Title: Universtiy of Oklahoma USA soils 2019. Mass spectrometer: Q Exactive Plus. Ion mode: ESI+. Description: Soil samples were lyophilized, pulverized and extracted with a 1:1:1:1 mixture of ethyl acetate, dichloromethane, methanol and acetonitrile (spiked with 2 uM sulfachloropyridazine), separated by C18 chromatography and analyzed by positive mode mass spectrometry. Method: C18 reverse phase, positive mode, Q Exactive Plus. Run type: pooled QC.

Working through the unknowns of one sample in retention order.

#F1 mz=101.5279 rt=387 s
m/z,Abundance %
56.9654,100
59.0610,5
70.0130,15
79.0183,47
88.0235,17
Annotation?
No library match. No formula scored well.

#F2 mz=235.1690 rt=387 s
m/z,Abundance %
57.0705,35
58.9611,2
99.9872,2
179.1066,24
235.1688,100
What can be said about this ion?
Tentatively 3,5-Ditert-butyl-4-hydroxybenzaldehyde, CC(C)(C)c1cc(C=O)cc(C(C)(C)C)c1O or a related isomer (C15H22O2, [M+H]+). Confidence 0.57.
Annotated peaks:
235.1688: C15H23O2+ (precursor)
179.1066: C11H15O2+ loss of C4H8
57.0705: C4H9+
Structure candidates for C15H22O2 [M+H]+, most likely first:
3,5-Ditert-butyl-4-hydroxybenzaldehyde, CC(C)(C)c1cc(C=O)cc(C(C)(C)C)c1O: 0.45
3,5-Di-tert-butylsalicylaldehyde, CC(C)(C)c1cc(C=O)c(O)c(C(C)(C)C)c1: 0.06
something else: 0.49

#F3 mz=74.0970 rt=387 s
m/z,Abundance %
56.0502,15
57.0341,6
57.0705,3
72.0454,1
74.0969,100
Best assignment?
Ion formula C4H12N+; adduct and structure open.

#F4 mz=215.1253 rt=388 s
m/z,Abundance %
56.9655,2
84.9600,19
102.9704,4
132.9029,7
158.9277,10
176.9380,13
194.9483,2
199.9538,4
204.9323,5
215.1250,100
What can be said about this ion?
Reads as inorganic or metal-containing ion. Confidence 0.80.

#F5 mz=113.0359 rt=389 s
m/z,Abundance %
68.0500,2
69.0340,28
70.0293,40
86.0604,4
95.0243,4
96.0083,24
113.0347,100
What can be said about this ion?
[M+H]+ of C4H4N2O2; best candidate, uncertain: Uracil, O=c1cc[nH]c(=O)[nH]1. Confidence 0.52.
Annotated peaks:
113.0347: C4H5N2O2+ (precursor)
96.0083: C4H2NO2+ loss of NH3
95.0243: C4H3N2O+ loss of H2O
70.0293: C3H4NO+ loss of HNCO
Structure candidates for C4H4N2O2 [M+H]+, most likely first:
Uracil, O=c1cc[nH]c(=O)[nH]1: 0.52
something else: 0.48

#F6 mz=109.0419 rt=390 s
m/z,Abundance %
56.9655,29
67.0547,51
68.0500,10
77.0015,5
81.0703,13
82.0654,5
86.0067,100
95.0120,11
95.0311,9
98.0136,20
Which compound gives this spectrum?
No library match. No formula scored well.

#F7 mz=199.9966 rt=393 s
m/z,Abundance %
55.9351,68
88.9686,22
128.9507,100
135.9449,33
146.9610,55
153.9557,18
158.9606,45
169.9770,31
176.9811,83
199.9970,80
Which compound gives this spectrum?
Reads as inorganic or metal-containing ion. Confidence 0.80.

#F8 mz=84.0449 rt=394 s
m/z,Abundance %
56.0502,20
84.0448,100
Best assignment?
Likely formula C4H5NO ([M+H]+, ion C4H6NO+). A better scan would help confirm this. Confidence 0.79.
Annotated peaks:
84.0448: C4H6NO+ (precursor)
56.0502: C3H6N+ loss of CO

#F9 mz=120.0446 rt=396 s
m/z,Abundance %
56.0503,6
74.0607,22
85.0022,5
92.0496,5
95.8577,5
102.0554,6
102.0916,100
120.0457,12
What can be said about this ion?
Tentative composition C7H6NO+. This spectrum alone may not be enough to confirm it.

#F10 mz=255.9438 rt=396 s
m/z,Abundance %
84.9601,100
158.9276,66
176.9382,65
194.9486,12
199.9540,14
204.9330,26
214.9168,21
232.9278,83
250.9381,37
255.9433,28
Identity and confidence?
Reads as inorganic or metal-containing ion. Confidence 0.80.

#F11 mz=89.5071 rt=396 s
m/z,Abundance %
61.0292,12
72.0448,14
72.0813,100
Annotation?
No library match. No formula scored well.

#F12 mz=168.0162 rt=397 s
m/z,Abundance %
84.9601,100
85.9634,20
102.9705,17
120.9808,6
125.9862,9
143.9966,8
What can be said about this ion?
Reads as inorganic or metal-containing ion. Confidence 0.80.

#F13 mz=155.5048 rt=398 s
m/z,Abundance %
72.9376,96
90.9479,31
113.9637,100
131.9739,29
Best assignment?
Reads as inorganic or metal-containing ion. Confidence 0.80.

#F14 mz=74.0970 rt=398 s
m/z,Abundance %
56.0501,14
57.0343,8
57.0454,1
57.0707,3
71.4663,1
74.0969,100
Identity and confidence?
Tentative composition C4H12N+.

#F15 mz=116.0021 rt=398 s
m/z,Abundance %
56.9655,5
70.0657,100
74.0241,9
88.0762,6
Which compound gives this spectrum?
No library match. No formula scored well.

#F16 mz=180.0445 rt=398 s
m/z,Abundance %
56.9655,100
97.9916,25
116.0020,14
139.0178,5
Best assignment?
Reads as calcium adduct ion (CaC6H10N3O+). Confidence 0.90.

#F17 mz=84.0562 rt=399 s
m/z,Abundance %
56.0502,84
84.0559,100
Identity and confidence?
Tentative composition C3H6N3+. A better scan would help confirm this.

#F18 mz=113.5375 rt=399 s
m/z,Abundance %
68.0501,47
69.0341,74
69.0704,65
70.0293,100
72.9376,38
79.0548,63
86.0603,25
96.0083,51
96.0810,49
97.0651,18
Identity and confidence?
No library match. No formula scored well.

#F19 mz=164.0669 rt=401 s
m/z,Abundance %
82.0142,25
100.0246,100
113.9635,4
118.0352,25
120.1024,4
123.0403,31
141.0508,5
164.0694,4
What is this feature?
Reads as magnesium adduct ion (MgC6H10N3O+). Confidence 0.56.

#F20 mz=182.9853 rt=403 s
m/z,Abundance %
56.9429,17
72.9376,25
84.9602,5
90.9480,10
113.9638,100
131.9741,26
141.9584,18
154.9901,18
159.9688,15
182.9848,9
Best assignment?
Reads as inorganic or metal-containing ion. Confidence 0.80.

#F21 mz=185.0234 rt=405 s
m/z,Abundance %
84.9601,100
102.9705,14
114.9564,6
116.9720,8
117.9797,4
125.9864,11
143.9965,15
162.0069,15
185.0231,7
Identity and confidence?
Reads as calcium adduct ion (CaC5H9N2O3+). Confidence 0.93.

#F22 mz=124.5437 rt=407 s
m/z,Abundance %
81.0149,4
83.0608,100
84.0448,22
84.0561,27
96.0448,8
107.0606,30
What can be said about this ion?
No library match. No formula scored well.

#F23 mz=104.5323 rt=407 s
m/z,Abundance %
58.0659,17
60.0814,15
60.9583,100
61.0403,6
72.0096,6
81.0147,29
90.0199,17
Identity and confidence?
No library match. No formula scored well.

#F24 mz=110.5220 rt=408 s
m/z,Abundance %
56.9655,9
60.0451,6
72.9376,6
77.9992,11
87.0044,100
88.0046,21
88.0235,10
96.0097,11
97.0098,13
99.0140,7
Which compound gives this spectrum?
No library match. No formula scored well.

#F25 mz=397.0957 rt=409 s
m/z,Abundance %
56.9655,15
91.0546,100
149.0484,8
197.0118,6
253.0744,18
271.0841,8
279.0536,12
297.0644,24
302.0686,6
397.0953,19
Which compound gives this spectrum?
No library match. Formula candidates: C20H18N2O5P+ (89% of fragment height). By mass alone: 91.0546 C7H7+. Possible markers: 91.0546 (benzyl or tropylium).

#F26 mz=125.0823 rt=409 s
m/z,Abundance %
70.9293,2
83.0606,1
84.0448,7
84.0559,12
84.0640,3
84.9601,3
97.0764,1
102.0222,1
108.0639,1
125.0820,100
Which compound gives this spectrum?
Ion formula C5H9N4+; adduct and structure open.

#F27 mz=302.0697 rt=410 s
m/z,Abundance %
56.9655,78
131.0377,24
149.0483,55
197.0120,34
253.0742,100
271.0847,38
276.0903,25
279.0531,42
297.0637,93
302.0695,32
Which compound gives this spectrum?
Reads as calcium adduct ion (CaC14H16NO4+). Confidence 0.79.

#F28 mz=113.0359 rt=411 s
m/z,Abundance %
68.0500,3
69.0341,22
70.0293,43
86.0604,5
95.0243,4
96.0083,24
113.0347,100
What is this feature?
[M+H]+ of C4H4N2O2; best candidate, uncertain: Uracil, O=c1cc[nH]c(=O)[nH]1. Confidence 0.52.
Annotated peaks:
113.0347: C4H5N2O2+ (precursor)
96.0083: C4H2NO2+ loss of NH3
95.0243: C4H3N2O+ loss of H2O
70.0293: C3H4NO+ loss of HNCO
Structure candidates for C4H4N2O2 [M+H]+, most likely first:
Uracil, O=c1cc[nH]c(=O)[nH]1: 0.52
something else: 0.48

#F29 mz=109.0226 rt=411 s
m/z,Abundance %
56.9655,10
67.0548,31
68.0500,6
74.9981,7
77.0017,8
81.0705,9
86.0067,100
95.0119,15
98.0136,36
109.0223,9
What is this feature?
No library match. No formula scored well.

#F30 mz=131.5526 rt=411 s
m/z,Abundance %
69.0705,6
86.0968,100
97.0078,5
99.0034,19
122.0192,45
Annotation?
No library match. No formula scored well.
